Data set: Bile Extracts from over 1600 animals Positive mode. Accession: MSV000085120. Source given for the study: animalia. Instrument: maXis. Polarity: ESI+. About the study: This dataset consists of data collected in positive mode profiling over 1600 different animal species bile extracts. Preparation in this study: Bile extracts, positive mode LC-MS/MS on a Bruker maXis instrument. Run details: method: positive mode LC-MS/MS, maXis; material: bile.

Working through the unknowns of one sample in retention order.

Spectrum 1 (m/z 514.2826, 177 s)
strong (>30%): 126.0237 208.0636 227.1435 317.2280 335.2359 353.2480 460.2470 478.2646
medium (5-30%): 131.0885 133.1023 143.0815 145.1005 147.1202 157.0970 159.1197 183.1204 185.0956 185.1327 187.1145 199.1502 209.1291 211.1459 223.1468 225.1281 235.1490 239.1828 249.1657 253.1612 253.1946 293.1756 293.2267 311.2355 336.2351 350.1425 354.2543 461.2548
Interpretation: Mass differences fit 2 H2O to 478.2646. [M+H]+ of C26H43NO7S; best candidate, uncertain: 7-oxo-taurodeoxycholate, CC(CCC(=O)NCCS(=O)(=O)O)C1CCC2C3C(=O)CC4CC(O)CCC4(C)C3CC(O)C12C. Class: Steroids and steroid derivatives.
Possible structures for C26H43NO7S [M+H]+ (probability): 7-oxo-taurodeoxycholate, CC(CCC(=O)NCCS(=O)(=O)O)C1CCC2C3C(=O)CC4CC(O)CCC4(C)C3CC(O)C12C 0.51 | something else 0.49

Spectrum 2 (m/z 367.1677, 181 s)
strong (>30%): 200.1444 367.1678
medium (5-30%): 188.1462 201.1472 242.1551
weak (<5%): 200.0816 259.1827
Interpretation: Formula candidates: C18H27N2O4S+ (score 0.24, explains 97%).

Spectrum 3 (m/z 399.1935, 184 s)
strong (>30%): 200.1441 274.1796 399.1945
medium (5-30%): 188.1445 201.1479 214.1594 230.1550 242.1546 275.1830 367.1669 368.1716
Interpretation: Mass differences fit CH4O to 367.1669. Formula candidates: C19H31N2O5S+ (score 0.23, explains 91%).

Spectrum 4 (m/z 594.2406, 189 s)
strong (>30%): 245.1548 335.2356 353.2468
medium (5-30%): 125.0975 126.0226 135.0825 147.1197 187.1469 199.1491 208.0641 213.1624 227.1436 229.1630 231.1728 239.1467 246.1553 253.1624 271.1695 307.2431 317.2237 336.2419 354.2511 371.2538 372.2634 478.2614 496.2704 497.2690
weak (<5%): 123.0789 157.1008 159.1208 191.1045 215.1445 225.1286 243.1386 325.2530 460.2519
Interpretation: Ion formula C26H44NO10S2+; adduct and structure open. Class: Steroids and steroid derivatives. This scan alone may not settle the call.

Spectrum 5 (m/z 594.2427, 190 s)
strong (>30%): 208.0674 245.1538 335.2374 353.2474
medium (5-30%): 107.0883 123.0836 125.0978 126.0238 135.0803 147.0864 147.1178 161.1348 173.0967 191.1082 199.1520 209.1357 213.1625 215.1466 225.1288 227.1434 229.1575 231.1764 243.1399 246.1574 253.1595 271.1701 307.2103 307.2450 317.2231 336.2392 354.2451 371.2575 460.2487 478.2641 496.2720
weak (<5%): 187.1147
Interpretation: Ion formula C26H44NO10S2+; adduct and structure open. Class: Steroids and steroid derivatives. This scan alone may not settle the call.

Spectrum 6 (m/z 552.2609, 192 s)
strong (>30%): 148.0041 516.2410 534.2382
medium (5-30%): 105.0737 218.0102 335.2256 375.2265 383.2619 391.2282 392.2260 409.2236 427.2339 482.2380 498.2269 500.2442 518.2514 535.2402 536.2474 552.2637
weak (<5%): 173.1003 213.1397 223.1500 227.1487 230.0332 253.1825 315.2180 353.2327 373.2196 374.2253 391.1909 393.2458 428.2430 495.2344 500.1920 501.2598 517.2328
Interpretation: Mass differences fit 2 H2O to 516.2410. Tentative composition C26H43NNaO8S+. This scan alone may not settle the call.

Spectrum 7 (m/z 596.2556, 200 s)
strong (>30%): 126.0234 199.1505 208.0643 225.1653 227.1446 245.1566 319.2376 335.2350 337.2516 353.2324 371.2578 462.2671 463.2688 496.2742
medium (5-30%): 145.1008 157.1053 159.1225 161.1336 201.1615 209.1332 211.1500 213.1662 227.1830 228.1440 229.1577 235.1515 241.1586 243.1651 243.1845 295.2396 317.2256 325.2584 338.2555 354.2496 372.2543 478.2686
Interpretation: Tentative composition C26H46NO10S2+. Class: Steroids and steroid derivatives.
Possible structures for C26H45NO10S2 [M+H]+ (probability): 3-Sulfocholyltaurine, CC(CCC(=O)NCCS(=O)(=O)O)C1CCC2C3C(O)CC4CC(OS(=O)(=O)O)CCC4(C)C3CC(O)C12C 0.15 | CC(CCC(=O)NCCS(=O)(=O)O)C1CCC2C3C(OS(=O)(=O)O)CC4CC(O)CCC4(C)C3CC(O)C12C 0.05 | something else 0.80

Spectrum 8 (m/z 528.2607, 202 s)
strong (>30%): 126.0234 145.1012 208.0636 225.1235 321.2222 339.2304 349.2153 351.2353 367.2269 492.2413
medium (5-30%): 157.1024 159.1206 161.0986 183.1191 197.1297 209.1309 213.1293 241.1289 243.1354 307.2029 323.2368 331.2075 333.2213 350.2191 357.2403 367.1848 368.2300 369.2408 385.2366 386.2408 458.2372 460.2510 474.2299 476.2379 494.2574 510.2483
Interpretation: Mass differences fit 2 H2O to 492.2413, 3 H2O to 474.2299. Tentative composition C26H42NO8S+. Class: Steroids and steroid derivatives.

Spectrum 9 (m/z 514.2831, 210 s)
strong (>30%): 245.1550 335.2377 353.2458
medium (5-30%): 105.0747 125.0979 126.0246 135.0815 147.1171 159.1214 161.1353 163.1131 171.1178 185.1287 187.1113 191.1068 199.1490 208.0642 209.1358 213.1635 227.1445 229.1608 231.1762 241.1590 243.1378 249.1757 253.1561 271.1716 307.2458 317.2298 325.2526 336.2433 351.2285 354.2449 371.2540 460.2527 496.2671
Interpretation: Ion formula C26H44NO7S+; adduct and structure open. Class: Steroids and steroid derivatives. This scan alone may not settle the call.
Possible structures for C26H43NO7S [M+H]+ (probability): CC(CCC(=O)NCCS(=O)(=O)O)C1CCC2C3C(=CC(O)C12C)C1(C)CCC(O)CC1CC3O 0.24 | CC(CCC(=O)NCCS(=O)(=O)O)C1CCC23C4C(CC(O)C12C)C1(C)CCC(O)CC1CC43O 0.05 | something else 0.71

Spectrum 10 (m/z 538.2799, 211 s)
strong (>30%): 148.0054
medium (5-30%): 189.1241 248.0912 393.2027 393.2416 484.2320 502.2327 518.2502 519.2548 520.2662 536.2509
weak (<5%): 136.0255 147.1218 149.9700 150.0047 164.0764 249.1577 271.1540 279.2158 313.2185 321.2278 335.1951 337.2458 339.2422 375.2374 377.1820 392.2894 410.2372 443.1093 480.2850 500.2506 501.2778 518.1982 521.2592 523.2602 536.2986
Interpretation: C26H45NNaO7S+; most likely C26H45NO7S as [M+Na]+. No structure assigned. Class: Steroids and steroid derivatives.
Possible structures for C26H45NO7S [M+Na]+ (probability): taurohyocholic acid, CC(CCC(=O)NCCS(=O)(=O)O)C1CCC2C3C(O)C(O)C4CC(O)CCC4(C)C3CCC12C 0.10 | CC(CCC(=O)NCCS(=O)(=O)O)C1CCC2C3C(O)CC4CC(O)CCC4(C)C3C(O)CC12C 0.03 | something else 0.87

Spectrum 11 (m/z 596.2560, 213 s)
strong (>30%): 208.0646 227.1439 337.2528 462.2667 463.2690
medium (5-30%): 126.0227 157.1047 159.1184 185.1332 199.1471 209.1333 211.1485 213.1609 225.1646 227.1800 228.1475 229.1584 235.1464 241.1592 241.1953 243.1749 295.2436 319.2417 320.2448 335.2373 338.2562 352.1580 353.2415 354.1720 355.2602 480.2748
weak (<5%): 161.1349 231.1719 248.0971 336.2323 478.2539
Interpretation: [M+H]+ of C26H45NO10S2; a weak lead is 3-Sulfocholyltaurine, CC(CCC(=O)NCCS(=O)(=O)O)C1CCC2C3C(O)CC4CC(OS(=O)(=O)O)CCC4(C)C3CC(O)C12C or something close to it. Class: Steroids and steroid derivatives.
Possible structures for C26H45NO10S2 [M+H]+ (probability): 3-Sulfocholyltaurine, CC(CCC(=O)NCCS(=O)(=O)O)C1CCC2C3C(O)CC4CC(OS(=O)(=O)O)CCC4(C)C3CC(O)C12C 0.40 | CC(CCC(=O)NCCS(=O)(=O)O)C1CCC2C3C(OS(=O)(=O)O)CC4CC(O)CCC4(C)C3CC(O)C12C 0.13 | CC(CCC(=O)NCCS(=O)(=O)O)C1CCC2C3C(OS(=O)(=O)O)C(O)C4CC(O)CCC4(C)C3CCC12C 0.06 | something else 0.41

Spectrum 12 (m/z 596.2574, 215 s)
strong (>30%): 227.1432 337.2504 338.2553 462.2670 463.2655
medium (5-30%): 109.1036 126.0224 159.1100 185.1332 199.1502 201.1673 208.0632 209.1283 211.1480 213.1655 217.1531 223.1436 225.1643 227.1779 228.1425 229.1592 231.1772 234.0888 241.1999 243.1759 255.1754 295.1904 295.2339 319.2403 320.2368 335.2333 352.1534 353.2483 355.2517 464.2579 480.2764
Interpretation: [M+H]+ of C26H45NO10S2; a weak lead is 3-Sulfocholyltaurine, CC(CCC(=O)NCCS(=O)(=O)O)C1CCC2C3C(O)CC4CC(OS(=O)(=O)O)CCC4(C)C3CC(O)C12C or something close to it. Class: Steroids and steroid derivatives.
Possible structures for C26H45NO10S2 [M+H]+ (probability): 3-Sulfocholyltaurine, CC(CCC(=O)NCCS(=O)(=O)O)C1CCC2C3C(O)CC4CC(OS(=O)(=O)O)CCC4(C)C3CC(O)C12C 0.40 | CC(CCC(=O)NCCS(=O)(=O)O)C1CCC2C3C(OS(=O)(=O)O)CC4CC(O)CCC4(C)C3CC(O)C12C 0.13 | CC(CCC(=O)NCCS(=O)(=O)O)C1CCC2C3C(OS(=O)(=O)O)C(O)C4CC(O)CCC4(C)C3CCC12C 0.06 | something else 0.41

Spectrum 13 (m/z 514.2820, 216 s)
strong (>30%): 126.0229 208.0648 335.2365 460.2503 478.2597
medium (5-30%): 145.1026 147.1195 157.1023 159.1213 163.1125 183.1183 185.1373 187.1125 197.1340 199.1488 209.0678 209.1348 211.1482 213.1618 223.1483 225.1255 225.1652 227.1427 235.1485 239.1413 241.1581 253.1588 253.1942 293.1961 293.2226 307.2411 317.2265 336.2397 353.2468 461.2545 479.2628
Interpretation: Mass differences fit 3 H2O to 460.2503. [M+H]+ of C26H43NO7S; best candidate, uncertain: 7-oxo-taurodeoxycholate, CC(CCC(=O)NCCS(=O)(=O)O)C1CCC2C3C(=O)CC4CC(O)CCC4(C)C3CC(O)C12C. Class: Steroids and steroid derivatives.
Possible structures for C26H43NO7S [M+H]+ (probability): 7-oxo-taurodeoxycholate, CC(CCC(=O)NCCS(=O)(=O)O)C1CCC2C3C(=O)CC4CC(O)CCC4(C)C3CC(O)C12C 0.51 | something else 0.49

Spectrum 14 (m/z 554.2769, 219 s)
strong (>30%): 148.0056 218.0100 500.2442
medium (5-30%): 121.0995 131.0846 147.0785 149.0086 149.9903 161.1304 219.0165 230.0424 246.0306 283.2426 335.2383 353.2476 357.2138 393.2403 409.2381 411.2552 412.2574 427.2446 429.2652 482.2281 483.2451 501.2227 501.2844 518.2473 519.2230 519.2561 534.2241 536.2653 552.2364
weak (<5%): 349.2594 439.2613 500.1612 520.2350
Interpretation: Mass differences fit 3 H2O to 500.2442. Tentative composition C26H45NNaO8S+. Class: Steroids and steroid derivatives.

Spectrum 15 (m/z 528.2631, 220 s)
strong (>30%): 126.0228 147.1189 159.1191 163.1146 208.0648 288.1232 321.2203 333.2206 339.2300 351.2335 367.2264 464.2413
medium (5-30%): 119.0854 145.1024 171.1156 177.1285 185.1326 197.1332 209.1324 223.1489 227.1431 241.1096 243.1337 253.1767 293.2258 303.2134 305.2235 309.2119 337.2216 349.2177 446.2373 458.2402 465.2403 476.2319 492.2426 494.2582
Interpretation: Mass differences fit 2 H2O to 492.2426. C26H42NO8S+; most likely C26H41NO8S as [M+H]+. No structure assigned. Class: Steroids and steroid derivatives. This scan alone may not settle the call.
Possible structures (probability): CC(CCC(=O)NCCS(=O)(=O)O)C1CCC2C3C(O)CC4CC(O)CCC4(C)C3C(=O)C(=O)C12C as [M+H]+ (in silico) 0.10 | CC(CCC(=O)OCCS(=O)(=O)O)C1CCC2C3C(=O)CC4CC(=O)CCC4(C)C3CC(=O)C12C as [M+NH4]+ 0.04 | something else 0.86

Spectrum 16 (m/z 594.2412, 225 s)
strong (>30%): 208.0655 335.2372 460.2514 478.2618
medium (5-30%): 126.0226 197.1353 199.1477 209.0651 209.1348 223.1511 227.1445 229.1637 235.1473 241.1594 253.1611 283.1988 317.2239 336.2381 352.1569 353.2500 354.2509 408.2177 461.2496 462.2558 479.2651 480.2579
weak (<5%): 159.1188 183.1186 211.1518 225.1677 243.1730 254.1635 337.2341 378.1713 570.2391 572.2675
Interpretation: C26H44NO10S2+; most likely C26H43NO10S2 as [M+H]+. No structure assigned. Class: Steroids and steroid derivatives.
Possible structures for C26H43NO10S2 [M+H]+ (probability): CC(CCC(=O)NCCS(=O)(=O)O)C1CCC2C3C(OS(=O)(=O)O)CC4CC(=O)CCC4(C)C3CC(O)C12C (in silico) 0.10 | CC(CCC(=O)NCCS(=O)(=O)O)C1CCC2C3C(=O)CC4CC(OS(=O)(=O)O)CCC4(C)C3CC(O)C12C (in silico) 0.04 | CC(CCC(=O)NCCS(=O)(=O)O)C1CCC2C3C(O)CC4CC(=O)CCC4(C)C3CC(OS(=O)(=O)O)C12C (in silico) 0.03 | something else 0.83
